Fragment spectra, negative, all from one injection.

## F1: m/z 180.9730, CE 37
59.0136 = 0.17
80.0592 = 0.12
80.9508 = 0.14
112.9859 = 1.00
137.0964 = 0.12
C3HF3NaO4-; most likely C2HF3O2 as [M-H+HCOONa]-. No structure assigned. Another ion of the same compound would help confirm this. Confidence 0.85. It comes off at 19.5 min.
Peak formulas, by exact mass: 112.9859: C2F3O2- (CHNaO2 lost)

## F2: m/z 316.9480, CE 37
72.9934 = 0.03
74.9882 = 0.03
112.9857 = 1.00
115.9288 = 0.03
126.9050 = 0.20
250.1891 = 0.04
Likely inorganic or metal-containing ion. Confidence 0.65. It comes off at 19.5 min.

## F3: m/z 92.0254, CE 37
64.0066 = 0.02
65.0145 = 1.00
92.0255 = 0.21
Ion formula C4H2N3-; adduct and structure open. Likely class: Organonitrogen compounds. May be an in-source fragment. Confidence 1.00. It comes off at 19.5 min.
Peak formulas, by exact mass: 65.0145: C3HN2- (HCN lost) | 92.0255: precursor

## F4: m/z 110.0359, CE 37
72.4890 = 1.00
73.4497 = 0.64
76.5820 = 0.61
Ion formula C4H4N3O-; adduct and structure open. Another ion of the same compound would help confirm this. Much of the strong signal is not assigned to this ion. It comes off at 19.5 min.

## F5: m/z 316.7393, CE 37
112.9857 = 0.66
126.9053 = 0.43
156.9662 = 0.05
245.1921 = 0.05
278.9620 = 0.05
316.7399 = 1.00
Likely inorganic or metal-containing ion. Confidence 0.65. The spectrum may be mixed. It comes off at 19.5 min.

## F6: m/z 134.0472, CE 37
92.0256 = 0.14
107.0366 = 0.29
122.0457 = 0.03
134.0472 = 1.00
Tentatively Adenine, Nc1nc[nH]c2ncnc1-2 (C5H5N5, [M-H]-). Confidence 0.66. It comes off at 19.5 min.
Structure candidates for C5H5N5 [M-H]-, most likely first: Adenine, Nc1nc[nH]c2ncnc1-2 66% | 1H-Pyrazolo[3,4-d]pyrimidin-4-amine, Nc1ncnc2[nH]ncc12 10% | none of these 24%
Peak formulas, by exact mass: 92.0256: C4H2N3- (CH2N2 lost) | 107.0366: C4H3N4- (HCN lost) | 134.0472: precursor

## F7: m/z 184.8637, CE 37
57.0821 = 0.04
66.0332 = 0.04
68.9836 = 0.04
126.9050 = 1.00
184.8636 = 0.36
Likely inorganic or metal-containing ion. Confidence 0.65. It comes off at 19.6 min.

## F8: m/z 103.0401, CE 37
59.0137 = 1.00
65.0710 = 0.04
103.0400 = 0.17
Ion formula C4H7O3-; adduct and structure open. This scan alone may not settle the call. Confidence 0.98. It comes off at 19.6 min.
Peak formulas, by exact mass: 59.0137: C2H3O2- (C2H4O lost) | 103.0400: precursor

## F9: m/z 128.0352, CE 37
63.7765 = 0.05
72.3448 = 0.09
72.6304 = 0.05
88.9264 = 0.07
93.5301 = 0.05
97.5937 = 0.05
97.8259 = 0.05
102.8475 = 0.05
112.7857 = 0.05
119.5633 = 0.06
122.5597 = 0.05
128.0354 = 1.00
Tentative composition C5H6NO3-. This scan alone may not settle the call. It comes off at 19.6 min.

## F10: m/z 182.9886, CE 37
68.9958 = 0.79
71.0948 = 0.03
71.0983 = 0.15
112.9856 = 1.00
Ion formula C3HF6O2-; adduct and structure open. This scan alone may not settle the call. Confidence 0.95. It comes off at 19.6 min.
Peak formulas, by exact mass: 68.9958: CF3- (C2HF3O2 lost) | 112.9856: C2F3O2- (CHF3 lost)

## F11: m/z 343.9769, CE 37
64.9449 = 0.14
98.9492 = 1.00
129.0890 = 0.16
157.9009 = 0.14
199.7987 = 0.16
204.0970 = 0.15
Likely inorganic or metal-containing ion. Confidence 0.65. It comes off at 19.6 min.

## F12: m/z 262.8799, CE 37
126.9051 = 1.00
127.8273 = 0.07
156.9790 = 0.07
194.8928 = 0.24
Likely inorganic or metal-containing ion. Confidence 0.65. It comes off at 19.6 min.

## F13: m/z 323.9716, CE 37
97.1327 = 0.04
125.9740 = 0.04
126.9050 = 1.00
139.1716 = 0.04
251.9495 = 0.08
Likely inorganic or metal-containing ion. Confidence 0.65. It comes off at 19.6 min.

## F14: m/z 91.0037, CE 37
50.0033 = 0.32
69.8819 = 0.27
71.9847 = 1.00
Tentative composition C2H3O4-. Confidence 0.74. It comes off at 19.6 min.
Structure candidates for C2H4O4 [M-H]-, most likely first: 2,2-dihydroxyacetic Acid, O=C(O)C(O)O 14% | 2-hydroperoxyacetic acid, O=C(O)COO 4% | oxirane-2,2,3-triol, OC1OC1(O)O 3% | none of these 79%

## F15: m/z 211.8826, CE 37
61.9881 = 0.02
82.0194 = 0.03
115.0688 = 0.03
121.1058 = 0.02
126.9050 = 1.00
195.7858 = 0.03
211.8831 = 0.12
Likely inorganic or metal-containing ion. Confidence 0.65. It comes off at 19.7 min.

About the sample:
Species: Mus musculus
MS platform: Thermo Q Exactive Plus Orbitrap
This injection: treatment: 5 mM glutamine resupply after glutamine-free medium; material: primary hepatocytes; time: 60 min after glutamine; genotype: GLS2 knockout; chromatography: Other; HILICpak VT50 2D column (150 mm x 2.0 mm, 5 µm particle size, Shodex, Japan)
Data set: GLS2KO vs WT mouse hepatocytes
